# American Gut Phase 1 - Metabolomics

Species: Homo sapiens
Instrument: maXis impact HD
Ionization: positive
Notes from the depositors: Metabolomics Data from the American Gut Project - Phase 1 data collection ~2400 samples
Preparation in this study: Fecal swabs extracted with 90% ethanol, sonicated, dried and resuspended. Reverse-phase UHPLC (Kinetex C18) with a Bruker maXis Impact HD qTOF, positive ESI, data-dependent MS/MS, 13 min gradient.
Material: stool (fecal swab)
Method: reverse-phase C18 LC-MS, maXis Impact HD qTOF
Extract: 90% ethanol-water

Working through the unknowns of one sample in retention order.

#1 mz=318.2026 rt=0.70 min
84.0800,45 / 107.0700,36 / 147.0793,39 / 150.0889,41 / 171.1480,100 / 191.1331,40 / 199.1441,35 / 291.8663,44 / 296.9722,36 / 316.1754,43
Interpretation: By mass alone: 107.0700 C4H11O3+, 84.0800 C5H10N+.

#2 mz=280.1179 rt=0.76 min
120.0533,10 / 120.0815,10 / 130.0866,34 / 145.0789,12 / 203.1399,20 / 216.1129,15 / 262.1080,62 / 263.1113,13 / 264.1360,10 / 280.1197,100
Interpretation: Precursor loses H2O to 262.1080. By mass alone: 130.0866 C6H12NO2+, 120.0815 C8H10N+.

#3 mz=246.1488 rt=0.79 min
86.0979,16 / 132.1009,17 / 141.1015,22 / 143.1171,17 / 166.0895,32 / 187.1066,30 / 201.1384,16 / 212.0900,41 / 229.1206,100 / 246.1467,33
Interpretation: Tentative composition C15H20NO2+. Some main peaks are unassigned, so the spectrum may be mixed.

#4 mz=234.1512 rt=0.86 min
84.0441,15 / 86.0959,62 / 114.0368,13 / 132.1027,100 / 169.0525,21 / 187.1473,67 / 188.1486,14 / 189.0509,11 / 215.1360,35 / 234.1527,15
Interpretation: By mass alone: 86.0959 C5H12N+.

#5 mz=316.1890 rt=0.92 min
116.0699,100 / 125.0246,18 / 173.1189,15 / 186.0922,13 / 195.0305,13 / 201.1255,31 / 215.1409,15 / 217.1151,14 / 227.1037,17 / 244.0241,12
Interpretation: By mass alone: 116.0699 C5H10NO2+.

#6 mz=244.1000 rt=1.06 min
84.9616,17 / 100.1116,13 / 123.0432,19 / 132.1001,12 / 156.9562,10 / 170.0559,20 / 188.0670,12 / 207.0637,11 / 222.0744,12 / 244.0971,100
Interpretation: By mass alone: 100.1116 C6H14N+.

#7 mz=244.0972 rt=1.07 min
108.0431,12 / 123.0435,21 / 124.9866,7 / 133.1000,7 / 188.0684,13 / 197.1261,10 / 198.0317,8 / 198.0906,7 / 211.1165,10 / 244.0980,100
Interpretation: Tentative composition C14H14NO3+.

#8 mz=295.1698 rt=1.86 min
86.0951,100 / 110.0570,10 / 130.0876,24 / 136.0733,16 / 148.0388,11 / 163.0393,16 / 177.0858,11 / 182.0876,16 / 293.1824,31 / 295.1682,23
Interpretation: No annotation.

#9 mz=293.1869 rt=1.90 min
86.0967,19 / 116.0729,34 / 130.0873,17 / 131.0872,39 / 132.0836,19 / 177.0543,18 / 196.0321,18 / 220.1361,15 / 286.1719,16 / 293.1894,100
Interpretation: By mass alone: 86.0967 C5H12N+.

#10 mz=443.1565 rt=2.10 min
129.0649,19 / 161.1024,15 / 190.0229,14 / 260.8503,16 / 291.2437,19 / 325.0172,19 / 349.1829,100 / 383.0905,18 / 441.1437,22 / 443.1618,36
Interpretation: By mass alone: 129.0649 C5H9N2O2+.

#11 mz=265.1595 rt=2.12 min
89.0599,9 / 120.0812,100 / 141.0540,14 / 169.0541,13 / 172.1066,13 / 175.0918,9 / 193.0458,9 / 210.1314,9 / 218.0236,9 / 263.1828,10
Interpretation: By mass alone: 89.0599 C4H9O2+.

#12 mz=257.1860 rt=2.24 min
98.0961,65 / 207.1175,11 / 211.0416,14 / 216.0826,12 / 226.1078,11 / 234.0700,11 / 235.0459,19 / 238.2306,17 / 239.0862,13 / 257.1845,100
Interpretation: Tentative composition C13H25N2O3+.

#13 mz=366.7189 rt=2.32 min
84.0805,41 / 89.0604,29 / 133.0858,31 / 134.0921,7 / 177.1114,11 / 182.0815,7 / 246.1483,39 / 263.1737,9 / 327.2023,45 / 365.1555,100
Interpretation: By mass alone: 89.0604 C4H9O2+, 84.0805 C5H10N+.

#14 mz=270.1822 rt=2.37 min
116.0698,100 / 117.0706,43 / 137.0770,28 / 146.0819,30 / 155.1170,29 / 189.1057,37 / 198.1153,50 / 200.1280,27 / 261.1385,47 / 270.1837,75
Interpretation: By mass alone: 116.0698 C5H10NO2+.

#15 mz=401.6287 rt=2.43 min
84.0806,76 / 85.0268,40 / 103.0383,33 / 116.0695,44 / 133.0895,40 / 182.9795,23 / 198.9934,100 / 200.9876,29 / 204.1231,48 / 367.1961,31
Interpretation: By mass alone: 116.0695 C5H10NO2+, 103.0383 C4H7O3+, 84.0806 C5H10N+.
